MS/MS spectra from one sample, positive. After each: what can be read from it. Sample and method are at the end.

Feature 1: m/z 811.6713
184.0161	100	C7H7NO3P+
793.7632	24
752.6558	8
670.4657	7
792.9091	6
768.5715	5
794.7725	4
751.6262	4
185.0152	2
Call: Likely the lipid SM 42:3;O2 (C47H91N2O6P, [M+H]+). This scan alone may not settle the call. tR 1369 s.

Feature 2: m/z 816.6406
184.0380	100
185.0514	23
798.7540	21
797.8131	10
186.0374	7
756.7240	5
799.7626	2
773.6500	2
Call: Likely the lipid PC 38:2 (C46H88NO8P, [M+H]+). The selected precursor is its M+2 isotope peak. tR 1369 s.

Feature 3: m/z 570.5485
570.5494	100	C35H72NO4+ precursor
95.0858	25	C7H11+
225.2222	18	C15H29O+
272.2977	16
109.1016	16	C8H13+
135.1174	11	C10H15+
121.1016	11	C9H13+
123.1173	9	C9H15+
254.2869	8
97.1019	7	C7H13+
111.1176	5	C8H15+
149.1331	5	C11H17+
137.1330	4	C10H17+
96.0922	3
107.0859	3	C8H11+
93.0702	2	C7H9+
207.2115	2	C15H27+
125.1331	2	C9H17+
Call: Tentative composition C35H72NO4+. This scan alone may not settle the call. tR 1373 s.

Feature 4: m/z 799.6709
184.0524	100
782.7974	22
185.0645	15
659.6844	6	C44H87N2O+
781.7299	4
Call: A weak lead: PE-Cer 44:2;O2, C46H91N2O6P, [M+H]+. This scan alone may not settle the call. tR 1373 s.

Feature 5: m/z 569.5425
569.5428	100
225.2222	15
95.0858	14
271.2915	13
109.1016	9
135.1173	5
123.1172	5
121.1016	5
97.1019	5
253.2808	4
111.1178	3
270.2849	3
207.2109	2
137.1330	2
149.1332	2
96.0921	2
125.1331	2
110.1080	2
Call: Small ions: 149.1332 C11H17+, 137.1330 C10H17+, 135.1173 C10H15+, 125.1331 C9H17+, 123.1172 C9H15+, 121.1016 C9H13+, 111.1178 C8H15+, 109.1016 C8H13+, 97.1019 C7H13+, 95.0858 C7H11+. Formula: undetermined. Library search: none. tR 1377 s.

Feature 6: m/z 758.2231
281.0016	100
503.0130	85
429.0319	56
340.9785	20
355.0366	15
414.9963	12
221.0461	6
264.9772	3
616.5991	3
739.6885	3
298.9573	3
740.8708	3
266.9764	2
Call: Likely siloxane background ion. This scan alone may not settle the call. tR 1377 s.

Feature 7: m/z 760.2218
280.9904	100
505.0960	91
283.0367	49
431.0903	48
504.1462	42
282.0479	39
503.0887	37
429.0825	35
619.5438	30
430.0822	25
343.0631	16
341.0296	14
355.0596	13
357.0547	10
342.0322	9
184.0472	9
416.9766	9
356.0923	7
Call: Likely siloxane background ion. This scan alone may not settle the call. tR 1378 s.

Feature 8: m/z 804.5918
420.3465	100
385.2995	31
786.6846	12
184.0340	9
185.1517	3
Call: The ion is C47H83NO7P+. This scan alone may not settle the call. tR 1379 s.

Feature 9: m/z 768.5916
391.3223	100	C25H43O3+
405.3380	73	C26H45O3+
378.2783	16	C19H41NO4P+
364.2628	13	C18H39NO4P+
95.0858	11	C7H11+
280.3009	8	C19H38N+
363.2912	7	C23H39O3+
266.2852	7	C18H36N+
109.1016	6	C8H13+
379.3221	6	C24H43O3+
121.1016	5	C9H13+
93.0701	4	C7H9+
135.1174	4	C10H15+
107.0859	4
123.1172	4
184.0744	3
97.1014	3
149.1329	2
Call: Tentative composition C44H83NO7P+. Likely class: Glycerophospholipids. tR 1383 s.

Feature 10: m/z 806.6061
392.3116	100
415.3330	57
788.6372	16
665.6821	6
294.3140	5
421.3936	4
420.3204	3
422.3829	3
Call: The ion is C47H85NO7P+. This scan alone may not settle the call. tR 1384 s.

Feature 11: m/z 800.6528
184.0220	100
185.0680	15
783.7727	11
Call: Tentative composition C46H91NO7P+. This scan alone may not settle the call. Some main peaks are unassigned, so the spectrum may be mixed. tR 1385 s.

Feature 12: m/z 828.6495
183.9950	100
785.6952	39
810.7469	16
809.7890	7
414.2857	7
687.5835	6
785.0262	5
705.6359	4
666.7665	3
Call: A weak lead: PE 42:2, C47H90NO8P, [M+H]+. This scan alone may not settle the call. tR 1385 s.

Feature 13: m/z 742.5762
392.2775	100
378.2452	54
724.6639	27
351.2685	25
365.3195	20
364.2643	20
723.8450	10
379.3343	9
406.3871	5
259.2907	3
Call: Tentative composition C42H81NO7P+. tR 1387 s.

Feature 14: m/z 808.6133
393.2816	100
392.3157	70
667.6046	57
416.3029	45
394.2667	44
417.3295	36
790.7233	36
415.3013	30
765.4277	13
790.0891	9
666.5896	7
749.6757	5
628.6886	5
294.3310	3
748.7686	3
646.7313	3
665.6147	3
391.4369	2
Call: Tentative composition C47H85NO7P+. The selected precursor is its M+2 isotope peak. tR 1387 s.

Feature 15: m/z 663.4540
608.4379	100	C39H61O3P+•
607.5832	30
552.3414	19
551.3845	7
609.2366	2
Call: [M+H]+ of C42H63O4P, probably Tris(2,4-di-tert-butylphenyl)phosphate, CC(C)(C)c1ccc(OP(=O)(Oc2ccc(C(C)(C)C)cc2C(C)(C)C)Oc2ccc(C(C)(C)C)cc2C(C)(C)C)c(C(C)(C)C)c1. Likely class: Organic phosphoric acids and derivatives. This scan alone may not settle the call. tR 1389 s.
Ranked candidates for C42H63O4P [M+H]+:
- 0.77 Tris(2,4-di-tert-butylphenyl)phosphate, CC(C)(C)c1ccc(OP(=O)(Oc2ccc(C(C)(C)C)cc2C(C)(C)C)Oc2ccc(C(C)(C)C)cc2C(C)(C)C)c(C(C)(C)C)c1
- 0.23 none of these

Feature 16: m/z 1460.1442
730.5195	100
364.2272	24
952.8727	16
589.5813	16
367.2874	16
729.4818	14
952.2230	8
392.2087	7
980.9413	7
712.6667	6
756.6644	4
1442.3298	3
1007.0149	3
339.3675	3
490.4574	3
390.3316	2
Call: Tentative composition C82H161N2O14P2+. Another ion of the same compound would help confirm this. Some main peaks are unassigned, so the spectrum may be mixed. tR 1392 s.

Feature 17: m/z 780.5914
420.3127	100	C25H42NO4+
361.2523	23	C19H38O4P+
762.5197	13
Call: A weak lead: PE 40:3, C45H84NO8P, [M+H-H2O]+. This scan alone may not settle the call. tR 1397 s.

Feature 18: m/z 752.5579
164.0089	100	C2H8NNaO4P+
250.2538	99	C17H32N+
264.2695	96	C18H34N+
120.9665	77
709.5164	65	C39H75NaO7P+ (C2H5N lost)
307.3006	40	C21H39O+
441.2391	28	C21H39NaO6P+
589.5574	25
611.5392	24	C39H72NaO3+
278.2854	17	C19H36N+
95.0858	17	C7H11+
135.1173	15	C10H15+
121.1016	15	C9H13+
145.9983	14	C2H6NNaO3P+
252.2694	14	C17H34N+
236.2380	12	C16H30N+
238.2539	12	C16H32N+
97.0650	11	C6H9O+
Call: Tentative composition C41H80NNaO7P+. This scan alone may not settle the call. tR 1397 s.

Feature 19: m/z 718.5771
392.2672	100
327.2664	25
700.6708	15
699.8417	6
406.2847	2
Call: Tentative composition C40H81NO7P+. This scan alone may not settle the call. tR 1404 s.

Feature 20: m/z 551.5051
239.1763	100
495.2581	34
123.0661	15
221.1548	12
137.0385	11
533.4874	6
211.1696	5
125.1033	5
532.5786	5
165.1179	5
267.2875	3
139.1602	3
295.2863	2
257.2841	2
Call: Tentative composition C35H67O4+. This scan alone may not settle the call. Some main peaks are unassigned, so the spectrum may be mixed. tR 1405 s.

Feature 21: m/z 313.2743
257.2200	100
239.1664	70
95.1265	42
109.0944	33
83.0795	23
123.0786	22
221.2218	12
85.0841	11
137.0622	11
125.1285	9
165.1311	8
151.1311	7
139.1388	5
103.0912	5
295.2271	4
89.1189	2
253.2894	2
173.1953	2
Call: Tentative composition C19H37O3+. This scan alone may not settle the call. Some main peaks are unassigned, so the spectrum may be mixed. tR 1407 s.

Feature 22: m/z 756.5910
364.2406	100
392.2981	62	C27H38NO+
393.3484	51
738.5861	33
390.2560	23
365.2986	20
420.3253	9	C22H47NO4P+
367.3143	7
418.3685	3
337.3132	2
446.2653	2
Call: Tentative composition C43H83NO7P+. Likely class: Glycerophospholipids. This scan alone may not settle the call. tR 1408 s.

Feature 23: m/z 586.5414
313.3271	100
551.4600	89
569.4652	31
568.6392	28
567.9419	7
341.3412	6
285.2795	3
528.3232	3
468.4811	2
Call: Tentative composition C35H72NO5+. Some main peaks are unassigned, so the spectrum may be mixed. tR 1409 s.

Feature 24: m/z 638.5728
339.2904	100	C21H39O3+
603.5713	72
621.5493	68	C39H73O5+ (NH3 lost)
620.6143	40
602.9479	11
394.4456	6
604.2097	4
578.5200	3
524.5374	2
Call: C39H76NO5+; most likely C39H72O5 as [M+NH4]+. No structure assigned. Likely class: Glycerolipids. tR 1411 s.

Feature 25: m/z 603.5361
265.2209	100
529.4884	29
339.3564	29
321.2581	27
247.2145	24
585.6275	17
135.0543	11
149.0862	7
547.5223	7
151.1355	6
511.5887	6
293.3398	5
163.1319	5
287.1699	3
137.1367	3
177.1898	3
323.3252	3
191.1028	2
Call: The ion is C39H71O4+. This scan alone may not settle the call. Some main peaks are unassigned, so the spectrum may be mixed. tR 1412 s.

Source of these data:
Source: Homo sapiens
Mass spectrometer: LTQ Orbitrap Velos
Preparation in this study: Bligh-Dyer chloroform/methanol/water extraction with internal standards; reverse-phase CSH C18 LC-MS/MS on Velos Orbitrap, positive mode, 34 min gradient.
Strain: HEK293T-ACE2
Material: cells
Time: 24 h
Treatment: SARS-CoV-2 infection (USA-WA1/2020)
Project: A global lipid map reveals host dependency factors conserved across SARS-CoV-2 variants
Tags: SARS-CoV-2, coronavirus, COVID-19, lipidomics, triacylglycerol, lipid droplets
